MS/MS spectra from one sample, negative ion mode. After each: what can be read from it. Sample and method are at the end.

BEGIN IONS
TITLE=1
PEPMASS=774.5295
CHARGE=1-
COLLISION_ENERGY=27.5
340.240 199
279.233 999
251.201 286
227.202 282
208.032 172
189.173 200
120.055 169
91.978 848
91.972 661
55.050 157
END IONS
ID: Ion C41H77NO10P-, likely [M+HCOO]- of C40H76NO8P; structure open. Likely class: Glycerophospholipids. Estimated probability 0.85. Observed at 475 s.
Peaks:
  279.233 C18H31O2-
  251.201 C16H27O2-
  227.202 C14H27O2-

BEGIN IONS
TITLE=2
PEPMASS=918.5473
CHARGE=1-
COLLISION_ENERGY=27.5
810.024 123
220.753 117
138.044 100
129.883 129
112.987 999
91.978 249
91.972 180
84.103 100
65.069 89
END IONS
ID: Tentative composition C48H82NNaO12P-. Another ion of the same compound would help confirm this. Estimated probability 0.75. Observed at 486 s.
Peaks:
  112.987 C2H2NaO4-

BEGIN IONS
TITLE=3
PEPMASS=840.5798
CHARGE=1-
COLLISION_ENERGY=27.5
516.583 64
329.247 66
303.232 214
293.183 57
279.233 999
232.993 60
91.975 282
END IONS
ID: Ion C46H83NO10P-, likely [M+HCOO]- of C45H82NO8P; structure open. Likely class: Glycerophospholipids. This scan alone may not settle the call. Estimated probability 0.75. Observed at 486 s.
Peaks:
  303.232 C20H31O2-
  279.233 C18H31O2-

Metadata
Species: Mus musculus
Mass spectrometer: Thermo Q Exactive Orbitrap
Treatment: vehicle
Material: blood plasma
Medium: high-fat diet
Sample: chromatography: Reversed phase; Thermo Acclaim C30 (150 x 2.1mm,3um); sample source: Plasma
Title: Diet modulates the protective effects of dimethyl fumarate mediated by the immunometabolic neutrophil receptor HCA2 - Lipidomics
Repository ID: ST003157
